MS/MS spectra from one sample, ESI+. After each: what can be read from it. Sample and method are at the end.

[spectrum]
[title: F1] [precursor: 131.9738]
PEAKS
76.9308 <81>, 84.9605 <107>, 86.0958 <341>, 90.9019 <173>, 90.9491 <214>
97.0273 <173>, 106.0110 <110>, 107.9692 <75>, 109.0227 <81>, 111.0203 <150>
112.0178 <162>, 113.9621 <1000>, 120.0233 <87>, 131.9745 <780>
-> Reads as inorganic or metal-containing ion. Observed at 14.9 min.

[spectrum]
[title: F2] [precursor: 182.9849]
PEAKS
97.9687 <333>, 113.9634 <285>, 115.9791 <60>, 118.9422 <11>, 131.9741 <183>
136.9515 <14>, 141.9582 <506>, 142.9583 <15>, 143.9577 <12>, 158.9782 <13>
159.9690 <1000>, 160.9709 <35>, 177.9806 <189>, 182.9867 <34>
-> Reads as inorganic or metal-containing ion. Observed at 14.9 min.

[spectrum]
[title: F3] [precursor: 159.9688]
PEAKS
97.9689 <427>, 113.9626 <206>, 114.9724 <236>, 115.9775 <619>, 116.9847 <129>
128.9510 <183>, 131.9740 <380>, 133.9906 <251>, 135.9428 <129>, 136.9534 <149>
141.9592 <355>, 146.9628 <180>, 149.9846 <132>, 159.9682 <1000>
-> Reads as inorganic or metal-containing ion. Observed at 14.9 min.

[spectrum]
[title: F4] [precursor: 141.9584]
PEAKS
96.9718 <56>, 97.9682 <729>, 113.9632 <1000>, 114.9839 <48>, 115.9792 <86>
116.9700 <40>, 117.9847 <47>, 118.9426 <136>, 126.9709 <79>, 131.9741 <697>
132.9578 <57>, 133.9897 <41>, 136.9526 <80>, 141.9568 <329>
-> Reads as inorganic or metal-containing ion. Observed at 14.9 min.

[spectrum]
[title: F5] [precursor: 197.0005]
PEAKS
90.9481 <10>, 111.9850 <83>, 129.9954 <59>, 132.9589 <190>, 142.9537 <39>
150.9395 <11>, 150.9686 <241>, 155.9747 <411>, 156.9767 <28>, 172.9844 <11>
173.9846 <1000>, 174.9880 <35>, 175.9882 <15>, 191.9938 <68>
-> Reads as inorganic or metal-containing ion. Observed at 14.9 min.

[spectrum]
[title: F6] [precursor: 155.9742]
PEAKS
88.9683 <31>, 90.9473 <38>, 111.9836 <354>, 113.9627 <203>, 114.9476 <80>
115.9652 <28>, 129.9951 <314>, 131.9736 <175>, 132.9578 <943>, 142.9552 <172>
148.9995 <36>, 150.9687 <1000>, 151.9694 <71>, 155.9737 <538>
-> Reads as inorganic or metal-containing ion. Observed at 14.9 min.

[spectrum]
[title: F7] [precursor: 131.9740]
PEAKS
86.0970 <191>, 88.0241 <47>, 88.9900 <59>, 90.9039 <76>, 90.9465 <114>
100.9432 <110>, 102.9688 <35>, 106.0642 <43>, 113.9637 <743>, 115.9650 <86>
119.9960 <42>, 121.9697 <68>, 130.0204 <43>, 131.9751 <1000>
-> Reads as inorganic or metal-containing ion. Observed at 14.9 min.

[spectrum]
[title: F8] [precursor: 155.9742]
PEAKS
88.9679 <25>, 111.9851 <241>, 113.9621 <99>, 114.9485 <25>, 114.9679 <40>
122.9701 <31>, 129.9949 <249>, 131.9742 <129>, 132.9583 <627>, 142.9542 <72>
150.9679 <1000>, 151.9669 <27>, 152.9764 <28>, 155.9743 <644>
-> Reads as inorganic or metal-containing ion. Observed at 14.9 min.

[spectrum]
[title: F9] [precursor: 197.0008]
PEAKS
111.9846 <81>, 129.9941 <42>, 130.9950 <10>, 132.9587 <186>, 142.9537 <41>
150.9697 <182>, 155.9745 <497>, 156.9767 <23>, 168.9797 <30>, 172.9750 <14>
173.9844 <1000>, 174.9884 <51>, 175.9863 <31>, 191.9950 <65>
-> Reads as inorganic or metal-containing ion. Observed at 14.9 min.

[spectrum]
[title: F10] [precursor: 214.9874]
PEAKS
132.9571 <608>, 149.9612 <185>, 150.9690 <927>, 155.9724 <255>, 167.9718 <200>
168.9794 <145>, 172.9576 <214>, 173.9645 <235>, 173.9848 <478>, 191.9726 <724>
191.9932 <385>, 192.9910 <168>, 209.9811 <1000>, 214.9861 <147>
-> Reads as inorganic or metal-containing ion. Observed at 14.9 min.

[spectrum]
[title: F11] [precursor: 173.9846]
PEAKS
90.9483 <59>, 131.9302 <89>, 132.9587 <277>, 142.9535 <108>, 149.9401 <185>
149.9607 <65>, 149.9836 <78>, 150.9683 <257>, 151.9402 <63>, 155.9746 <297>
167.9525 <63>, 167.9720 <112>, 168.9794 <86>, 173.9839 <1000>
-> Reads as inorganic or metal-containing ion. Observed at 14.9 min.

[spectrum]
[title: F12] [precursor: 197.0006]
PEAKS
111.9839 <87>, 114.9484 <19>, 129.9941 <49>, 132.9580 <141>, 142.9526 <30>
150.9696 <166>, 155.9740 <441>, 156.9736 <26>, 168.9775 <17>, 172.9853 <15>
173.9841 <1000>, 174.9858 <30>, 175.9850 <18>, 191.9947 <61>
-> Reads as inorganic or metal-containing ion. Observed at 14.9 min.

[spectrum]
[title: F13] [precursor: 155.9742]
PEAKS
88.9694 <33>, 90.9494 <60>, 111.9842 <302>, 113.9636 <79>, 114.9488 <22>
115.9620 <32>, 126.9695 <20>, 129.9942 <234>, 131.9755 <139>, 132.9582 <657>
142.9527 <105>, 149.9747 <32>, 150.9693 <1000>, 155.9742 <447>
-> Reads as inorganic or metal-containing ion. Observed at 14.9 min.

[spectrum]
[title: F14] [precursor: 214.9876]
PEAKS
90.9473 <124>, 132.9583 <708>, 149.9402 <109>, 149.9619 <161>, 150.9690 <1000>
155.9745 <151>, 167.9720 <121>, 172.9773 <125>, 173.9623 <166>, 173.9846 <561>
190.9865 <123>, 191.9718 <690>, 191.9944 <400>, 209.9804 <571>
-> Reads as inorganic or metal-containing ion. Observed at 14.9 min.

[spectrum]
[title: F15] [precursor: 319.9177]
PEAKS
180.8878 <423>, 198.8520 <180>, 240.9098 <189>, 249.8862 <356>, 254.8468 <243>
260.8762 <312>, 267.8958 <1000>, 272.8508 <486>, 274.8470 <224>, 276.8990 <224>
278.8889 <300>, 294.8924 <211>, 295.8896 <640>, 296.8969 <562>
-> Reads as inorganic or metal-containing ion. Observed at 15.0 min.

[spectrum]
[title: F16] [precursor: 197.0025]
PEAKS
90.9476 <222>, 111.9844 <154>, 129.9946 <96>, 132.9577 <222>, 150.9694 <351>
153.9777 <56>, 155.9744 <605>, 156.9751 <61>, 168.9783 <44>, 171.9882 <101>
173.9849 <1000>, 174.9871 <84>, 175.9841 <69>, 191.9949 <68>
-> Reads as inorganic or metal-containing ion. Observed at 15.0 min.

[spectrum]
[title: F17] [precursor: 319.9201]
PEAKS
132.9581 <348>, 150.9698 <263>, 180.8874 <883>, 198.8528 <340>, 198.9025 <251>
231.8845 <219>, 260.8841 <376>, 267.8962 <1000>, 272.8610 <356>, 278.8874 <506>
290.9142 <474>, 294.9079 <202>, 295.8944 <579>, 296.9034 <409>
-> Reads as inorganic or metal-containing ion. Observed at 15.0 min.

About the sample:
Organism or sample type: Mus musculus
MS platform: Bruker impact HD (Q-TOF)
Preparation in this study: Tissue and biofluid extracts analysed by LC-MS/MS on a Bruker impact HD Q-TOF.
Time: embryonic day 17.5
Dataset: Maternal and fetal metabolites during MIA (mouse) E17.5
Tags: Microbiome, pregnancy, fetomaternal
